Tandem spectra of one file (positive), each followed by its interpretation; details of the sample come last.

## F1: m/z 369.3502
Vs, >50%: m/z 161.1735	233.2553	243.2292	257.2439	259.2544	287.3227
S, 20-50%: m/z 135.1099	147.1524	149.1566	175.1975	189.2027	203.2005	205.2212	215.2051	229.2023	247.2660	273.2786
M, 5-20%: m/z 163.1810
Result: The ion is C27H45+. A better scan would help confirm this. Much of the strong signal is not assigned to this ion. Retention 29.5 min.

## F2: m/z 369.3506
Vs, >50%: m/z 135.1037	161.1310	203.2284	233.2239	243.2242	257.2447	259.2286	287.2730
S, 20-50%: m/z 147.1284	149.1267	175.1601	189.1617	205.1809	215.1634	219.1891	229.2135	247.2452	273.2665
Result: The ion is C27H45+. A better scan would help confirm this. Much of the strong signal is not assigned to this ion. Retention 29.9 min.

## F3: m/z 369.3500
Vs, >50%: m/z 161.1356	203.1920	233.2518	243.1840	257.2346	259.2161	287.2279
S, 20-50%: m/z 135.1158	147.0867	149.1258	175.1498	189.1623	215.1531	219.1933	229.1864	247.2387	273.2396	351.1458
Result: The ion is C27H45+. A better scan would help confirm this. Much of the strong signal is not assigned to this ion. Retention 30.3 min.

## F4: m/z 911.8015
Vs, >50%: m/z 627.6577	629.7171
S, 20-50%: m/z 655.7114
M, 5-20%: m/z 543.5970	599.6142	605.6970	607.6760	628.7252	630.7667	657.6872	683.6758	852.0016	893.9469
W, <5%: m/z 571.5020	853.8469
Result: The ion is C57H108NaO6+. A better scan would help confirm this. Retention 29.8 min.

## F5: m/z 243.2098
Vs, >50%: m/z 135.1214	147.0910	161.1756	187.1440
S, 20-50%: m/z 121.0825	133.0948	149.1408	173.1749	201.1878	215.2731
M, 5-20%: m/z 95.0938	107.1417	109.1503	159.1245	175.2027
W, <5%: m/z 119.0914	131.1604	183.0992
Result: The ion is C18H27+. A better scan would help confirm this. Much of the strong signal is not assigned to this ion. Retention 29.4 min.

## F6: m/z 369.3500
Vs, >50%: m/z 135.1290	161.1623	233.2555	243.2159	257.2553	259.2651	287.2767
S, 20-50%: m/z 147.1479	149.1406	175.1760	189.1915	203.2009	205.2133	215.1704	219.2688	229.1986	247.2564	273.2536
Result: Ion formula probably C27H45+. A better scan would help confirm this. Much of the strong signal is not assigned to this ion. Retention 29.3 min.

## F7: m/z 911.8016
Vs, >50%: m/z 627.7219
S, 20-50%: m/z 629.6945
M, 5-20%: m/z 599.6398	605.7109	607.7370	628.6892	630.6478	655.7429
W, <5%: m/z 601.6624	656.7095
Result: The ion is C57H108NaO6+. A better scan would help confirm this. Retention 29.5 min.

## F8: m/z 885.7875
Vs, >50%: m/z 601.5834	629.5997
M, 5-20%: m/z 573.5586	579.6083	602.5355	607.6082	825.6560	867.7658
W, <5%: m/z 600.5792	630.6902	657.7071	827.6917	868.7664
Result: The ion is C55H106NaO6+. A better scan would help confirm this. Retention 29.7 min.

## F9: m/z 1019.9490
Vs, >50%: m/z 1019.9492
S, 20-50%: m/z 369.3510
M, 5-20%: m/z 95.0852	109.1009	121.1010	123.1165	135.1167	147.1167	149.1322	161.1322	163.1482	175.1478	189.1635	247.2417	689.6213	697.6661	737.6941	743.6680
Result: C72H123O2+; most likely C72H122O2 as [M+H]+. No structure assigned. A better scan would help confirm this. (p = 0.71). Retention 29.3 min.
Assigned peaks: 1019.9492 C72H123O2+ precursor; 743.6680 C52H87O2+; 737.6941 C54H89+; 697.6661 C51H85+; 689.6213 C48H81O2+; 369.3510 C27H45+; 247.2417 C18H31+; 189.1635 C14H21+; 175.1478 C13H19+; 163.1482 C12H19+; 161.1322 C12H17+; 149.1322 C11H17+; 147.1167 C11H15+; 135.1167 C10H15+; 123.1165 C9H15+; 121.1010 C9H13+; 109.1009 C8H13+; 95.0852 C7H11+
Chance of each structure for C72H122O2 [M+H]+: CC(C)CCCC(C)C1CCC2C3CC=C4CC(CCCCCCCCC=CCCCCCCCC(=O)OC5CCC6(C)C(=CCC7C6CCC6(C)C(C(C)CCCC(C)C)CCC76)C5)CCC4(C)C3CCC12C (25%); not listed (75%)

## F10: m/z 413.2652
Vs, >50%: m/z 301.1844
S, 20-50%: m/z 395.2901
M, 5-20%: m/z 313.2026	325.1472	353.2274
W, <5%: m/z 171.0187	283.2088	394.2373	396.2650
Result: Ion formula probably C24H38NaO4+. A better scan would help confirm this. Retention 30.0 min.

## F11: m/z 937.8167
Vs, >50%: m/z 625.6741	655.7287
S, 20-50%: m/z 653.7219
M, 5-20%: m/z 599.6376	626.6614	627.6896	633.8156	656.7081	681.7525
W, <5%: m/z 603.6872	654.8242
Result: The ion is C59H110NaO6+. A better scan would help confirm this. Retention 29.5 min.

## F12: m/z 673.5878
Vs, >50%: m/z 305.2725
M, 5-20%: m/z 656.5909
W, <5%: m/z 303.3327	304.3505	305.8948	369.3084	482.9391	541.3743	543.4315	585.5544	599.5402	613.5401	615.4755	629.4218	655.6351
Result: The ion is C45H78NaO2+. A better scan would help confirm this. Much of the strong signal is not assigned to this ion. Retention 29.6 min.

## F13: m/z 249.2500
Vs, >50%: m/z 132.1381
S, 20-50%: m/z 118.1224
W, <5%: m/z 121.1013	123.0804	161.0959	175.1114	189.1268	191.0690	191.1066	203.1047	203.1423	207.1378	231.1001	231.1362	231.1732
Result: No confident match or formula. Retention 29.9 min.

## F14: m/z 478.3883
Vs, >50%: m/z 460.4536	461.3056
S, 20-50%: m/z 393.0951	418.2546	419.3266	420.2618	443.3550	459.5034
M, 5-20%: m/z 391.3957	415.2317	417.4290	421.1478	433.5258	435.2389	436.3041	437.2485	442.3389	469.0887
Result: Ion formula probably C29H52NO4+. A better scan would help confirm this. Retention 30.6 min.

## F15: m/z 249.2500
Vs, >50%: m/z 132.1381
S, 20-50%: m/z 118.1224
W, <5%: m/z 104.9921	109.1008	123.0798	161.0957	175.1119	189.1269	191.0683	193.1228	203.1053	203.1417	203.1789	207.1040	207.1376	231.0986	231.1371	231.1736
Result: No annotation. Retention 30.3 min.

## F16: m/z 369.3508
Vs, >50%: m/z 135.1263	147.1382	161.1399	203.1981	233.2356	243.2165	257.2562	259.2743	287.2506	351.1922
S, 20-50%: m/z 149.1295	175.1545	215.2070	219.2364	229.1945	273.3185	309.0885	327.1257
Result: The ion is C27H45+. A better scan would help confirm this. Much of the strong signal is not assigned to this ion. Retention 30.1 min.

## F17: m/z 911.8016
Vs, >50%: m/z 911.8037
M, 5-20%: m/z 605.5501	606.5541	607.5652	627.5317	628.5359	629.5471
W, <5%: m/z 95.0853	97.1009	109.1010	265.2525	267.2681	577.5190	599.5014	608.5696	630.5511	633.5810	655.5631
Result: C57H108NaO6+; most likely C57H108O6 as [M+Na]+. No structure assigned. (p = 0.87). Retention 29.5 min.
Assigned peaks: 911.8037 C57H108NaO6+ precursor; 655.5631 C41H76NaO4+; 627.5317 C39H72NaO4+; 599.5014 C37H68NaO4+; 577.5190 C37H69O4+; 267.2681 C18H35O+; 265.2525 C18H33O+; 109.1010 C8H13+; 97.1009 C7H13+; 95.0853 C7H11+

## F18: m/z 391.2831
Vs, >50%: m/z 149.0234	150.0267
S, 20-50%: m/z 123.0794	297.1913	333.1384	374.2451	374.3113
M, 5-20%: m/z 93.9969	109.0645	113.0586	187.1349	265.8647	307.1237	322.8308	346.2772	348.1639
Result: C24H39O4+; most likely C24H38O4 as [M+H]+. No structure assigned. Retention 30.1 min.

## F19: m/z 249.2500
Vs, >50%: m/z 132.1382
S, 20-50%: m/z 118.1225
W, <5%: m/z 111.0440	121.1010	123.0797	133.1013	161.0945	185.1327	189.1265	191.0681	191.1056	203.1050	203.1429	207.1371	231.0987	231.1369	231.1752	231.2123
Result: No annotation. Retention 30.6 min.

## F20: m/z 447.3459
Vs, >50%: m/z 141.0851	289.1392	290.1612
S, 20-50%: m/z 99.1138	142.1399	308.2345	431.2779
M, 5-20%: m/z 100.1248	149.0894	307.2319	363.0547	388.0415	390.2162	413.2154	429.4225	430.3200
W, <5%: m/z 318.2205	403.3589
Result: Ion formula probably C28H47O4+. A better scan would help confirm this. Much of the strong signal is not assigned to this ion. Retention 29.8 min.

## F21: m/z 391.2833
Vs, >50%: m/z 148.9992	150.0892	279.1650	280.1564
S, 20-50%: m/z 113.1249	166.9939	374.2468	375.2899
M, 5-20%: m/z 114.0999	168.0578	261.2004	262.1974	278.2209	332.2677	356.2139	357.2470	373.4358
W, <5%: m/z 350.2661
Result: The ion is C24H39O4+. A better scan would help confirm this. Much of the strong signal is not assigned to this ion. Retention 29.8 min.

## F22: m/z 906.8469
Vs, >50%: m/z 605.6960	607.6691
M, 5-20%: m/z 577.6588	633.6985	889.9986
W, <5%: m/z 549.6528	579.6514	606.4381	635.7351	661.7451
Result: C57H112NO6+; most likely C57H108O6 as [M+NH4]+. No structure assigned. A better scan would help confirm this. (p = 0.72). Retention 29.7 min.
Assigned peaks: 605.6960 C43H89+

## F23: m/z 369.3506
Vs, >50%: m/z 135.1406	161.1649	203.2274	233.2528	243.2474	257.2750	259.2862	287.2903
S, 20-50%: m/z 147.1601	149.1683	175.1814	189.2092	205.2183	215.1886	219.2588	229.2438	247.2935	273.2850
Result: Ion formula probably C27H45+. A better scan would help confirm this. Much of the strong signal is not assigned to this ion. Retention 29.7 min.

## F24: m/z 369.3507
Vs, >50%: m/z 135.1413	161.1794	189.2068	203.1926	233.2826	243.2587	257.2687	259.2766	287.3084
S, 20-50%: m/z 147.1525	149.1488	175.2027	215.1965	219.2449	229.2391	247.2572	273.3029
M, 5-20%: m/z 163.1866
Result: The ion is C27H45+. A better scan would help confirm this. Much of the strong signal is not assigned to this ion. Retention 30.4 min.

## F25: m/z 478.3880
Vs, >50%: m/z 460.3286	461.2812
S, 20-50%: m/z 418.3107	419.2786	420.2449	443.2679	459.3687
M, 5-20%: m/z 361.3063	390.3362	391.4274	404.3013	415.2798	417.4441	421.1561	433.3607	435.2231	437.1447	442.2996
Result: Ion formula probably C29H52NO4+. Retention 30.4 min.

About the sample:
MS platform: LTQ Velos ETD
Preparation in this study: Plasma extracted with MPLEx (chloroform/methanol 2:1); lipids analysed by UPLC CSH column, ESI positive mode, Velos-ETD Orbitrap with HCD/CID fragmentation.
Run type: pooled QC
Method: LC-MS/MS lipidomics, positive mode
Study: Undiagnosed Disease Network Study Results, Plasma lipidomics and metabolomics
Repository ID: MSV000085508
